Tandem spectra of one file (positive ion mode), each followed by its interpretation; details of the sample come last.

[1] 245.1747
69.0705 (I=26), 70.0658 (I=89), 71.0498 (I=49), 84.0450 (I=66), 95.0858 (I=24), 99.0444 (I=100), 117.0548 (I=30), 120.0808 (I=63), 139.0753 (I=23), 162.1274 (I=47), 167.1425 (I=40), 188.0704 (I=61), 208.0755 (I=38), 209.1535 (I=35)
Neutral losses: 2 H2O to 209.1535. By mass alone: 162.1274 C11H16N+, 120.0808 C8H10N+, 117.0548 C5H9O3+, 99.0444 C5H7O2+, 95.0858 C7H11+, 71.0498 C4H7O+, 70.0658 C4H8N+, 69.0705 C5H9+. Eluted at 8.0 min.

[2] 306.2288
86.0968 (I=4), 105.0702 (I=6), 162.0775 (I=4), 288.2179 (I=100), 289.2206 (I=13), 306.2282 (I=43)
Neutral losses: H2O to 288.2179. Candidate ion formulas, none certain: C15H32NO5+ 0.66. Top candidate: [M+H]+ of C15H31NO5. Assuming C15H32NO5+: assigned ions: 288.2179 C15H30NO4+, 105.0702 C8H9+, 86.0968 C5H12N+. Eluted at 8.0 min.

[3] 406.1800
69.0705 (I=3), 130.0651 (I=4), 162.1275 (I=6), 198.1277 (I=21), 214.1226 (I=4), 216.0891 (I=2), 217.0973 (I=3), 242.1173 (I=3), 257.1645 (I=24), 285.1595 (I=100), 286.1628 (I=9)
Tentative composition C20H28N3O4S+. Eluted at 8.0 min.
Peak assignments: 130.0651 C9H8N+; 162.1275 C11H16N+; 198.1277 C14H16N+; 257.1645 C16H21N2O+ (loss of C4H7NO3S); 285.1595 C17H21N2O2+ (loss of C3H7NO2S)

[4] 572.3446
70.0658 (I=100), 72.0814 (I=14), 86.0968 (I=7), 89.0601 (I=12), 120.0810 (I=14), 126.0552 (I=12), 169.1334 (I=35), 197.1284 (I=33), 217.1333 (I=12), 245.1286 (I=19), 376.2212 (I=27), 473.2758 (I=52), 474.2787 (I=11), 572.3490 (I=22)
Tentatively CC(C)CC(NC(=O)C(Cc1ccccc1)NC(=O)C1CCCN1C(=O)C1CCCN1C(=O)C(N)C(C)C)C(=O)O or a related isomer (C30H45N5O6, [M+H]+). Likely class: Polypeptides. Eluted at 8.1 min.
Peak assignments: 70.0658 C4H8N+; 72.0814 C4H10N+; 86.0968 C5H12N+; 120.0810 C8H10N+; 126.0552 C6H8NO2+; 169.1334 C9H17N2O+; 197.1284 C10H17N2O2+; 217.1333 C13H17N2O+; 245.1286 C14H17N2O2+; 473.2758 C25H37N4O5+ (loss of C5H9NO); 572.3490 C30H46N5O6+ (precursor)
Chance of each structure for C30H45N5O6 [M+H]+: CC(C)CC(NC(=O)C(Cc1ccccc1)NC(=O)C1CCCN1C(=O)C1CCCN1C(=O)C(N)C(C)C)C(=O)O: 60%; other: 40%

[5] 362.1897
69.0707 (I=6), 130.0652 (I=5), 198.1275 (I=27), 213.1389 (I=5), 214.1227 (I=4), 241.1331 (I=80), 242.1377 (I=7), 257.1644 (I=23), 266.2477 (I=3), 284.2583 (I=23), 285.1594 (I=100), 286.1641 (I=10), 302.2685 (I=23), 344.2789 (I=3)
By mass alone: 69.0707 C5H9+. Candidate ion formulas, none certain: C19H28N3O2S+ 0.10. Eluted at 8.1 min.

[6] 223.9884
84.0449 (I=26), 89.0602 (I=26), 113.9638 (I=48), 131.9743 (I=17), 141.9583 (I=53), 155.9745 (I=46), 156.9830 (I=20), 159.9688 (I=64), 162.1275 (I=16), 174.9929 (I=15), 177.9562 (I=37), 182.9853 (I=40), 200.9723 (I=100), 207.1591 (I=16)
Likely inorganic or metal-containing ion. Eluted at 8.1 min.

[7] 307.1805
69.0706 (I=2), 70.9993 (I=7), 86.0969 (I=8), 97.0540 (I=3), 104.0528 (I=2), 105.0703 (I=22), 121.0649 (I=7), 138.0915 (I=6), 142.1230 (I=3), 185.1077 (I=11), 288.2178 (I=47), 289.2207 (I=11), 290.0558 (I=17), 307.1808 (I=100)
By mass alone: 142.1230 C8H16NO+, 121.0649 C8H9O+, 105.0703 C8H9+, 86.0969 C5H12N+. Eluted at 8.1 min.

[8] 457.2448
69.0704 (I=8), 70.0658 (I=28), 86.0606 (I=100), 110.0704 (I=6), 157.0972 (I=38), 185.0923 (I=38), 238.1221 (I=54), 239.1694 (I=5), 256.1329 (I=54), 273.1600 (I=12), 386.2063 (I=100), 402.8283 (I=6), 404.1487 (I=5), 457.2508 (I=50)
By mass alone: 110.0704 C5H8N3+, 86.0606 C4H8NO+, 70.0658 C4H8N+, 69.0704 C5H9+. Candidate ion formulas, none certain: C24H33N4O5+ 0.31. Eluted at 8.1 min.

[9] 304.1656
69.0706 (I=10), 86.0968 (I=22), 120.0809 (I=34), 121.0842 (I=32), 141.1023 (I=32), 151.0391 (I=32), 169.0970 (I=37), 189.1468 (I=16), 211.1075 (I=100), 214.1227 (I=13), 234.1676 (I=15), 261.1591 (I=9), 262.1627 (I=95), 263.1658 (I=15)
By mass alone: 120.0809 C8H10N+, 86.0968 C5H12N+, 69.0706 C5H9+. Eluted at 8.1 min.

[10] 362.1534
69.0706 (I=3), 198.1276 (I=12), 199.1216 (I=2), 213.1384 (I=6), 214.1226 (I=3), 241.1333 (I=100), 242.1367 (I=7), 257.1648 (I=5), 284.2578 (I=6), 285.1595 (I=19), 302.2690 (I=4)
Candidate ion formulas, none certain: C18H24N3O3S+ 0.76. Top candidate: [M+H]+ of C18H23N3O3S. Assuming C18H24N3O3S+: fragment formulas: 285.1595 C17H21N2O2+, 257.1648 C16H21N2O+, 241.1333 C15H17N2O+, 213.1384 C14H17N2+, 198.1276 C14H16N+. Eluted at 8.1 min.

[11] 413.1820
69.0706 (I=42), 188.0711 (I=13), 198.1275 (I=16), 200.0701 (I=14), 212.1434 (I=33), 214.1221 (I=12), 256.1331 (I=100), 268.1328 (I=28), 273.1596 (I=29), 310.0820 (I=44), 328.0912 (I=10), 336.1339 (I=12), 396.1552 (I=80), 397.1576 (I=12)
Tentative composition C21H25N4O5+. Eluted at 8.1 min.
Peak assignments: 69.0706 C5H9+; 188.0711 C11H10NO2+; 198.1275 C14H16N+; 200.0701 C12H10NO2+; 212.1434 C15H18N+; 214.1221 C14H16NO+ (loss of C7H9N3O4); 256.1331 C16H18NO2+ (loss of C5H7N3O3); 268.1328 C17H18NO2+ (loss of C4H7N3O3); 273.1596 C16H21N2O2+ (loss of C5H4N2O3); 310.0820 C16H12N3O4+ (loss of C5H13NO); 328.0912 C16H14N3O5+ (loss of C5H11N); 336.1339 C19H18N3O3+ (loss of C2H7NO2); 396.1552 C21H22N3O5+ (loss of NH3)

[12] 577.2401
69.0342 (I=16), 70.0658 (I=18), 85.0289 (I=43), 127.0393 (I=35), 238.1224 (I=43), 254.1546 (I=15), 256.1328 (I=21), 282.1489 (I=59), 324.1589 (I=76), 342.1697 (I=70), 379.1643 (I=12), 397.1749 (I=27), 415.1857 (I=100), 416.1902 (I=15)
Tentative composition C28H37N2O11+. Eluted at 8.1 min.
Peak assignments: 69.0342 C4H5O+; 70.0658 C4H8N+; 85.0289 C4H5O2+; 127.0393 C6H7O3+; 238.1224 C16H16NO+; 254.1546 C17H20NO+; 256.1328 C16H18NO2+; 282.1489 C18H20NO2+; 324.1589 C20H22NO3+; 342.1697 C20H24NO4+; 379.1643 C22H23N2O4+ (loss of C6H14O7); 397.1749 C22H25N2O5+ (loss of C6H12O6); 415.1857 C22H27N2O6+ (loss of C6H10O5)

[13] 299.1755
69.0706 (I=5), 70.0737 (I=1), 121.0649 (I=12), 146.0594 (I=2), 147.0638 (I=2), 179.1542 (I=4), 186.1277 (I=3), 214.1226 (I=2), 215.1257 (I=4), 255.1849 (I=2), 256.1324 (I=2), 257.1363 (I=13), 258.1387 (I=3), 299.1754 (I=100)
Neutral losses: CO2 to 255.1849. By mass alone: 121.0649 C8H9O+, 69.0706 C5H9+. Eluted at 8.1 min.

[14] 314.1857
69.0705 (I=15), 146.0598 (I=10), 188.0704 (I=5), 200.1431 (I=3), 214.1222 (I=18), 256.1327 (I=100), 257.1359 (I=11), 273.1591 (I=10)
Tentative composition C18H24N3O2+. Eluted at 8.1 min.
Peak assignments: 69.0705 C5H9+; 146.0598 C9H8NO+ (loss of C9H16N2O); 188.0704 C11H10NO2+ (loss of C7H14N2); 214.1222 C14H16NO+ (loss of C4H8N2O); 256.1327 C16H18NO2+ (loss of C2H6N2); 273.1591 C16H21N2O2+ (loss of C2H3N)
Chance of each structure for C18H23N3O2 [M+H]+: C=C1NC(C)=C(C(=O)N2CCCCC2)C(c2ccc(O)cc2)N1: 28%; other: 72%

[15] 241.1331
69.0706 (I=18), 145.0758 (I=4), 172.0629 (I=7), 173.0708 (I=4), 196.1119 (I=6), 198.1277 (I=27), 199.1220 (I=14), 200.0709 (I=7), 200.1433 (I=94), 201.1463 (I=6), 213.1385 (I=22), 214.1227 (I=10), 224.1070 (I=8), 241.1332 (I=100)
Tentative composition C15H17N2O+. Eluted at 8.1 min.

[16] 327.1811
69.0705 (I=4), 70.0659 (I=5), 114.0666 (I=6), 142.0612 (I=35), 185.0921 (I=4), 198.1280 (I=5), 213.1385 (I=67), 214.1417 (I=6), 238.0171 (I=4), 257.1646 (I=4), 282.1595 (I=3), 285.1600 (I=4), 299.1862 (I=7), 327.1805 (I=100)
Neutral losses: CO to 299.1862. By mass alone: 70.0659 C4H8N+, 69.0705 C5H9+. Candidate ion formulas, none certain: C18H23N4O2+ 0.38. Eluted at 8.1 min.

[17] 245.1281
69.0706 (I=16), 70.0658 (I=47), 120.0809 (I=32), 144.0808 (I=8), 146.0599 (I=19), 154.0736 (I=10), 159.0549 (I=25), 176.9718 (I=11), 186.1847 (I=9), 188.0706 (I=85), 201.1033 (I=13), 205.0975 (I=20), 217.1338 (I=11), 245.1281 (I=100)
[M+H]+ of C14H16N2O2; probably cyclo(L-Phe-D-Pro), O=C1NC(Cc2ccccc2)C(=O)N2CCCC12 or a near isomer. Eluted at 8.1 min.
Peak assignments: 69.0706 C5H9+ (loss of C9H8N2O2); 70.0658 C4H8N+ (loss of C10H9NO2); 120.0809 C8H10N+ (loss of C6H7NO2); 144.0808 C10H10N+ (loss of C4H7NO2); 146.0599 C9H8NO+ (loss of C5H9NO); 154.0736 C7H10N2O2+•; 159.0549 C9H7N2O+ (loss of C5H10O); 188.0706 C11H10NO2+ (loss of C3H7N); 201.1033 C12H13N2O+ (loss of C2H4O); 205.0975 C11H13N2O2+ (loss of C3H4); 217.1338 C13H17N2O+ (loss of CO); 245.1281 C14H17N2O2+ (precursor)
Chance of each structure for C14H16N2O2 [M+H]+: cyclo(L-Phe-D-Pro), O=C1NC(Cc2ccccc2)C(=O)N2CCCC12: 79%; 2-(cyclopropylamino)-3-(1H-indol-3-yl)propanoic acid, O=C(O)C(Cc1c[nH]c2ccccc12)NC1CC1: 4%; other: 17%

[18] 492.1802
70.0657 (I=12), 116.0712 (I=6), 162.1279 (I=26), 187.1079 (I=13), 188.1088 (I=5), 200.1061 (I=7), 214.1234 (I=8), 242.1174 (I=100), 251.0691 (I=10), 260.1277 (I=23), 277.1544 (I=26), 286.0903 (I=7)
By mass alone: 162.1279 C11H16N+, 116.0712 C5H10NO2+, 70.0657 C4H8N+. Candidate ion formulas, none certain: C23H30N3O7S+ 0.11. Eluted at 8.1 min.

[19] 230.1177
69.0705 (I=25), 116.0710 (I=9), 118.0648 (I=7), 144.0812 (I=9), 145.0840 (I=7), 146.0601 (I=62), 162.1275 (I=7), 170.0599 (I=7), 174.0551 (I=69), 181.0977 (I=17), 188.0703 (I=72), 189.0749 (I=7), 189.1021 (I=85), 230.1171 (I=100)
Composition C14H16NO2+; not identified further. Eluted at 8.1 min.
Peak assignments: 69.0705 C5H9+ (loss of C9H7NO2); 116.0710 C5H10NO2+ (loss of C9H6); 118.0648 C8H8N+ (loss of C6H8O2); 144.0812 C10H10N+ (loss of C4H6O2); 146.0601 C9H8NO+ (loss of C5H8O); 170.0599 C11H8NO+ (loss of C3H8O); 174.0551 C10H8NO2+ (loss of C4H8); 188.0703 C11H10NO2+ (loss of C3H6); 230.1171 C14H16NO2+ (precursor)

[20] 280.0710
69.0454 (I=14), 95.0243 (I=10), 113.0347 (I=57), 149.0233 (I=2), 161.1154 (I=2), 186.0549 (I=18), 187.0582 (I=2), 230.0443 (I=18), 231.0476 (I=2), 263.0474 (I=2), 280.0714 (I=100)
By mass alone: 113.0347 C4H5N2O2+, 95.0243 C4H3N2O+, 69.0454 C3H5N2+. Eluted at 8.1 min.

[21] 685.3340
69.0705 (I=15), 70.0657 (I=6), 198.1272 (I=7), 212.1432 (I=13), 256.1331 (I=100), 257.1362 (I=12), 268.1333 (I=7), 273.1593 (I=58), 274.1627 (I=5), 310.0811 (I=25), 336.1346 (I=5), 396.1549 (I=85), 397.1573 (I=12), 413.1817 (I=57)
By mass alone: 70.0657 C4H8N+, 69.0705 C5H9+. Eluted at 8.1 min.

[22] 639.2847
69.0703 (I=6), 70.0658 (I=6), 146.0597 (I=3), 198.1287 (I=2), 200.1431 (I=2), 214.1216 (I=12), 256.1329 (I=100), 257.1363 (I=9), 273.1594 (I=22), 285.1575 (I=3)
By mass alone: 70.0658 C4H8N+, 69.0703 C5H9+. Eluted at 8.1 min.

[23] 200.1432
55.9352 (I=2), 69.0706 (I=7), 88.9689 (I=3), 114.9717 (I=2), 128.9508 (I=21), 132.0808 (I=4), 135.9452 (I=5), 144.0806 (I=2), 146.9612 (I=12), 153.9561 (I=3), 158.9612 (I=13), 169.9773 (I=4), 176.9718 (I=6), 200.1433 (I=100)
Likely inorganic or metal-containing ion. Eluted at 8.1 min.

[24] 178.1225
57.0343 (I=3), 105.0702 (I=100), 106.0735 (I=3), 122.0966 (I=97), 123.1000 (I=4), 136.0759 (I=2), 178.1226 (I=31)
Likely N-Phenethylpropionamide, CCC(=O)NCCc1ccccc1 (C11H15NO, [M+H]+). Likely class: Benzene and substituted derivatives. Eluted at 8.1 min.
Peak assignments: 105.0702 C8H9+ from *CCc1ccccc1; 122.0966 C8H12N+ from *NCCc1ccccc1; 178.1226 C11H16NO+ (precursor)
Chance of each structure for C11H15NO [M+H]+: N-Phenethylpropionamide, CCC(=O)NCCc1ccccc1: 76%; other: 24%

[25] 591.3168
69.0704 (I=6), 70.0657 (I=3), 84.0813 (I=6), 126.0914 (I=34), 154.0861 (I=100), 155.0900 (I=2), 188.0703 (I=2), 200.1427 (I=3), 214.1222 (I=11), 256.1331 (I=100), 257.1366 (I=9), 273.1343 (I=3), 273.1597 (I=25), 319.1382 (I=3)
By mass alone: 126.0914 C7H12NO+, 84.0813 C5H10N+, 69.0704 C5H9+. Eluted at 8.2 min.

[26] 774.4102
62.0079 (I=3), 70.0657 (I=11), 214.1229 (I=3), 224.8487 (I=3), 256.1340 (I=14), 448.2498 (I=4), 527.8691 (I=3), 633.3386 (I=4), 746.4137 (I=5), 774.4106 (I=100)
Neutral losses: CO to 746.4137. By mass alone: 70.0657 C4H8N+. Eluted at 8.2 min.

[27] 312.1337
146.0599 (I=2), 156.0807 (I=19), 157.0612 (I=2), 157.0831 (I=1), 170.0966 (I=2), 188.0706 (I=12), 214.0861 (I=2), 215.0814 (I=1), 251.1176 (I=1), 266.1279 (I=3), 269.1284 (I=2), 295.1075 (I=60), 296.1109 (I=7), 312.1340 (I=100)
Likely formula C17H17N3O3 ([M+H]+, ion C17H18N3O3+). Eluted at 8.2 min.
Peak assignments: 146.0599 C9H8NO+ (loss of C8H10N2O2); 156.0807 C11H10N+ (loss of C6H8N2O3); 188.0706 C11H10NO2+ (loss of C6H8N2O); 266.1279 C16H16N3O+ (loss of CH2O2); 295.1075 C17H15N2O3+ (loss of NH3); 312.1340 C17H18N3O3+ (precursor)

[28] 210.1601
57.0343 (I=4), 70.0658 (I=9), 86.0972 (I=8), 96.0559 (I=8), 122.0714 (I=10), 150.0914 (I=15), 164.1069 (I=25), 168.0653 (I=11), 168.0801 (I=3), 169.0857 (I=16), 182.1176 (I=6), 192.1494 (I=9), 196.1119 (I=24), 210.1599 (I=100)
Likely formula C11H19N3O ([M+H]+, ion C11H20N3O+). Eluted at 8.2 min.
Peak assignments: 57.0343 C3H5O+ (loss of C8H15N3); 70.0658 C4H8N+ (loss of C7H12N2O); 86.0972 C5H12N+ (loss of C6H8N2O); 96.0559 C4H6N3+ (loss of C7H14O); 122.0714 C6H8N3+ (loss of C5H12O); 150.0914 C9H12NO+ (loss of C2H8N2); 164.1069 C10H14NO+ (loss of CH6N2); 192.1494 C11H18N3+ (loss of H2O); 210.1599 C11H20N3O+ (precursor)
Chance of each structure for C11H19N3O [M+H]+: ethirimol, CCCCc1c(C)[nH]c(NCC)nc1=O: 7%; Strepimidazole B, CCCCCCCC(=O)c1cnc(N)[nH]1: 4%; Strepimidazole A, CC(C)CCCCC(=O)c1cnc(N)[nH]1: 4%; other: 85%

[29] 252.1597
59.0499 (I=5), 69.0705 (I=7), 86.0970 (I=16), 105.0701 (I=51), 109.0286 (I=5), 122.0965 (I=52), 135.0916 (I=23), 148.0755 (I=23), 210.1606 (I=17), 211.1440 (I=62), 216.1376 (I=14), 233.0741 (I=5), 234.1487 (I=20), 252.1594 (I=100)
Likely formula C14H21NO3 ([M+H]+, ion C14H22NO3+). Eluted at 8.2 min.
Peak assignments: 59.0499 C3H7O+ (loss of C11H15NO2); 69.0705 C5H9+ (loss of C9H13NO3); 86.0970 C5H12N+ (loss of C9H10O3); 105.0701 C8H9+ (loss of C6H13NO3); 109.0286 C6H5O2+ (loss of C8H17NO); 122.0965 C8H12N+ (loss of C6H10O3); 148.0755 C9H10NO+ (loss of C5H12O2); 216.1376 C14H18NO+ (loss of 2 H2O); 234.1487 C14H20NO2+ (loss of H2O); 252.1594 C14H22NO3+ (precursor)

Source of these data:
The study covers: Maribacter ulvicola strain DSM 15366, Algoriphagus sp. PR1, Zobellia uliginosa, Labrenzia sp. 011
Sample: medium: marine broth; extract: SPE with methanol steps (20, 50, 100%)
Title: SPE extracts of four marine bacteria cultured in marine broth
